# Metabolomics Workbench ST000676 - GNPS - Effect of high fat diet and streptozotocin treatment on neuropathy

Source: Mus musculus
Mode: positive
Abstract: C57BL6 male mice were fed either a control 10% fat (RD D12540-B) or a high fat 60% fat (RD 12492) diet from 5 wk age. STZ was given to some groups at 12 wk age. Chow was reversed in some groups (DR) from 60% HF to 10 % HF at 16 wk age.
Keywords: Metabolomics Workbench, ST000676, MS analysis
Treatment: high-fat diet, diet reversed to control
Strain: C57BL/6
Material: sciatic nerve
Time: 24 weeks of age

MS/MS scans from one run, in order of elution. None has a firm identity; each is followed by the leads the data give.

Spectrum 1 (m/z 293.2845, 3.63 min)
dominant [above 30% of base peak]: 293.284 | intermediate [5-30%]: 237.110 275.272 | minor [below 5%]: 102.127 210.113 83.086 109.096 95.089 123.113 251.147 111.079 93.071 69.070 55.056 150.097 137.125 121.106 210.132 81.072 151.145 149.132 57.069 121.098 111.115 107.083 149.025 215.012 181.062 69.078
Tentative composition C20H37O+.

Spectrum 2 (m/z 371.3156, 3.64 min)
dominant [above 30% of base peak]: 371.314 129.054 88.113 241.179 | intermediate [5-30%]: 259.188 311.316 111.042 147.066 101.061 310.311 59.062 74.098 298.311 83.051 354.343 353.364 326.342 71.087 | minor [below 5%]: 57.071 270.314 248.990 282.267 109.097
Composition C22H43O4+; not identified further. A better scan would help confirm this.

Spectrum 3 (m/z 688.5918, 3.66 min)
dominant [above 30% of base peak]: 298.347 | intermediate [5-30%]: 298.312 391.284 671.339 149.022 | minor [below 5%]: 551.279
Tentative formulas, best first: C43H78NO5+ (43% of fragment height).

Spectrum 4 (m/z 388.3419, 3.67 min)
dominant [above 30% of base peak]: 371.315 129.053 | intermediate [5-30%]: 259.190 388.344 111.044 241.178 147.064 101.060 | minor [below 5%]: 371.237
Likely Di(2-ethylhexyl) adipate, CCCCC(CC)COC(=O)CCCCC(=O)OCC(CC)CCCC (C22H42O4, [M+NH4]+).
Peaks:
101.060 C5H9O2+
111.044 C6H7O2+
129.053 C6H9O3+
147.064 C6H11O4+
259.190 C14H27O4+ (*OC(=O)CCCCC(=O)OCC(CC)CCCC)
371.315 C22H43O4+ (loss of NH3)
388.344 precursor
Structure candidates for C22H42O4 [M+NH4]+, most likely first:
Di(2-ethylhexyl) adipate, CCCCC(CC)COC(=O)CCCCC(=O)OCC(CC)CCCC: 0.85
Dioctyl adipate, CCCCCCCCOC(=O)CCCCC(=O)OCCCCCCCC: 0.07
other: 0.08

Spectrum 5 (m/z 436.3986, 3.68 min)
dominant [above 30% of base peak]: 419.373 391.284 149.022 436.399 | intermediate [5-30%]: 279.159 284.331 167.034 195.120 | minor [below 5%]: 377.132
Likely formula C24H50O5 ([M+NH4]+, ion C24H54NO5+).

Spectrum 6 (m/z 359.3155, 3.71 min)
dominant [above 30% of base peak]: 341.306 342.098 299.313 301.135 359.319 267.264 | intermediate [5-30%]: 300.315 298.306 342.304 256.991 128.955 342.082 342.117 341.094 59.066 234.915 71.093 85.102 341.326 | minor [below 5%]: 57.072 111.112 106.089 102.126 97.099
Tentatively the lipid MG 18:0 (C21H42O4, [M+H]+).

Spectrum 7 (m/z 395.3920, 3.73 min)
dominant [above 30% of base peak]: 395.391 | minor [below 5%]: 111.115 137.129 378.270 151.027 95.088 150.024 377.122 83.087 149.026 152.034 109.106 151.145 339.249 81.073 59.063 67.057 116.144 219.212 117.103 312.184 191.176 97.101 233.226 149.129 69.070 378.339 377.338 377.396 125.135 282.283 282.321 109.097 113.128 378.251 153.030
Small ions: 117.103 C5H13N2O+, 97.101 C7H13+, 69.070 C5H9+.

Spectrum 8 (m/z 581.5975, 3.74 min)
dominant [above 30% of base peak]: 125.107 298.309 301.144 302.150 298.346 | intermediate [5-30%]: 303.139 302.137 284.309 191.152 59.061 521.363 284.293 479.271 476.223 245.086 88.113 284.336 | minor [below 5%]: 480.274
Small ions: 125.107 C7H13N2+, 59.061 C2H7N2+. Tentative formulas, best first: C37H77N2O2+ (56% of fragment height).
